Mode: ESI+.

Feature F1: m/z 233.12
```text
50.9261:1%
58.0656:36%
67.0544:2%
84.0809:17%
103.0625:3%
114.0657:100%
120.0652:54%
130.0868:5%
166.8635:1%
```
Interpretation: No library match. No confident formula. Small ions: 120.0652 C4H10NO3+. tR 9.9 min.

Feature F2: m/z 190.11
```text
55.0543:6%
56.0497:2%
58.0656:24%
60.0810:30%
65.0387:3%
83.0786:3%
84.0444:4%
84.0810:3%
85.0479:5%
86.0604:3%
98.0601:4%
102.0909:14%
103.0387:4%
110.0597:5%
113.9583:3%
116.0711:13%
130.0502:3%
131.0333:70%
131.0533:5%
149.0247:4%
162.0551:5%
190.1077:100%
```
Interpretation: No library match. No confident formula. Small ions: 60.0810 C3H10N+, 58.0656 C3H8N+, 55.0543 C4H7+. tR 9.9 min.

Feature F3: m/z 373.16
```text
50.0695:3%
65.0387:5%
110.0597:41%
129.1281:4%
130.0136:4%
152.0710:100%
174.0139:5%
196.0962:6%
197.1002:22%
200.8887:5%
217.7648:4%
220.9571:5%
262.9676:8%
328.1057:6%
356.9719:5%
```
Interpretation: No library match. No confident formula. Small ions: 152.0710 C8H10NO2+, 110.0597 C6H8NO+. tR 9.9 min.

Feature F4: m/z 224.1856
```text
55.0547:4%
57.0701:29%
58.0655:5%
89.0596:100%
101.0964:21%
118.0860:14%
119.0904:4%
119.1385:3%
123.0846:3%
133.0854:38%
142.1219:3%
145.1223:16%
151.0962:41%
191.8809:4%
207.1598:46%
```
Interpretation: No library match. No confident formula. tR 9.9 min.

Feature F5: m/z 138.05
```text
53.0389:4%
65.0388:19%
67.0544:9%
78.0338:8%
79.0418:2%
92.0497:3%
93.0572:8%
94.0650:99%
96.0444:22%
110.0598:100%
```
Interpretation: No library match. No confident formula. Small ions: 67.0544 C5H7+, 65.0388 C5H5+. tR 9.9 min.

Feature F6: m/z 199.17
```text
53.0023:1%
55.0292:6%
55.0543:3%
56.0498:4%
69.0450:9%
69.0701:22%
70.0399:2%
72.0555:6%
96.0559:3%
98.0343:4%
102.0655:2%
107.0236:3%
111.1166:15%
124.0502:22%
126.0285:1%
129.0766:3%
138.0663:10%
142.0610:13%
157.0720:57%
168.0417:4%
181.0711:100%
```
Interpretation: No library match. No confident formula. Small ions: 111.1166 C8H15+, 69.0701 C5H9+. tR 9.9 min.

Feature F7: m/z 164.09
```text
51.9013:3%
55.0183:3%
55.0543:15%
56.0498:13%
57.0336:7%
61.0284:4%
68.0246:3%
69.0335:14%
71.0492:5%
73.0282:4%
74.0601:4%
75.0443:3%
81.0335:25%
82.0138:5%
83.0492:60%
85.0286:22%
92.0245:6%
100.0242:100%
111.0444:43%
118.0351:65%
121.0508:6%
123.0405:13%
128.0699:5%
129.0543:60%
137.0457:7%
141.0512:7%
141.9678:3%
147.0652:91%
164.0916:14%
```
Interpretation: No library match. No confident formula. Small ions: 147.0652 C6H11O4+, 57.0336 C3H5O+, 55.0543 C4H7+. tR 9.9 min.

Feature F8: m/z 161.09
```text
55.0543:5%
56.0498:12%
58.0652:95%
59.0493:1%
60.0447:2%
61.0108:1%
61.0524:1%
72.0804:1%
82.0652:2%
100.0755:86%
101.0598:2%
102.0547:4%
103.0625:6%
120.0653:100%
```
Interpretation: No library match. No confident formula. Small ions: 120.0653 C4H10NO3+, 100.0755 C5H10NO+. tR 9.9 min.

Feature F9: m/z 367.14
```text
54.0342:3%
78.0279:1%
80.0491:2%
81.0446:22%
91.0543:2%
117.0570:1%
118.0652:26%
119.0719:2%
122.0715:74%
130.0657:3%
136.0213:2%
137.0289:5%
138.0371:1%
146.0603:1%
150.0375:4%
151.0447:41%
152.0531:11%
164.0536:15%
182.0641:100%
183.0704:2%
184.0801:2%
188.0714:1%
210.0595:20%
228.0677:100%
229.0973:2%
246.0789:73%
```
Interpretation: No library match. No confident formula. Small ions: 122.0715 C6H8N3+, 118.0652 C8H8N+, 81.0446 C4H5N2+. tR 9.9 min.

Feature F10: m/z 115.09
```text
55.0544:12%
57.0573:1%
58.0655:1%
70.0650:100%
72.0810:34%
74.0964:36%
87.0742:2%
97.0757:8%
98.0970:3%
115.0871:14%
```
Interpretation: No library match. No confident formula. tR 9.9 min.

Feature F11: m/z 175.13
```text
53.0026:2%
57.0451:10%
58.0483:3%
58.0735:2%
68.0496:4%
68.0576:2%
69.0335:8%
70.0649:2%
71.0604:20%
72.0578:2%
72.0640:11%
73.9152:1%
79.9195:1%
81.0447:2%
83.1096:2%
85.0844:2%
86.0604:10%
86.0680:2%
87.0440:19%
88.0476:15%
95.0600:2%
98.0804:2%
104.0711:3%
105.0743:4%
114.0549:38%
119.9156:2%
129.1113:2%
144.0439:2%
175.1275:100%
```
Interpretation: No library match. No confident formula. tR 9.9 min.

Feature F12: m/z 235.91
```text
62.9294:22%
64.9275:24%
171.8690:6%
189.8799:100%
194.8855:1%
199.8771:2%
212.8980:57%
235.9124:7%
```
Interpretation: Likely inorganic or metal-containing ion. tR 9.9 min.

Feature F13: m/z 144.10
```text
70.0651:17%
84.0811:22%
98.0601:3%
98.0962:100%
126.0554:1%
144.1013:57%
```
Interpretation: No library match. No confident formula. Small ions: 98.0962 C6H12N+, 70.0651 C4H8N+. tR 10.0 min.

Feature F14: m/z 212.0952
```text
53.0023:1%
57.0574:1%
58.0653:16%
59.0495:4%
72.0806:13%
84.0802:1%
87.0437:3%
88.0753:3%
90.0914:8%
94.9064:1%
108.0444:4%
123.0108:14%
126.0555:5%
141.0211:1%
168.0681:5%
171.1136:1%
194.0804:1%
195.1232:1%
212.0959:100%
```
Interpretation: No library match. No confident formula. Small ions: 90.0914 C4H12NO+, 88.0753 C4H10NO+, 72.0806 C4H10N+, 59.0495 C3H7O+, 58.0653 C3H8N+. tR 10.0 min.

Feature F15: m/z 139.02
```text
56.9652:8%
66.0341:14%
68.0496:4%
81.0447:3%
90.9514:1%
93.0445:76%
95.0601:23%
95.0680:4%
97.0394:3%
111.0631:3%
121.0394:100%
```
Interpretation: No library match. No confident formula. Small ions: 93.0445 C5H5N2+, 66.0341 C4H4N+. tR 10.0 min.

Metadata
Species: Homo sapiens
Mass spectrometer: Q Exactive
Sample: extract: chloroform/methanol/water (1:3:1); material: urine; method: pHILIC, Q Exactive, positive mode MS/MS; clinical group: resistant hypertension patients; smoking: NonSmoker
Data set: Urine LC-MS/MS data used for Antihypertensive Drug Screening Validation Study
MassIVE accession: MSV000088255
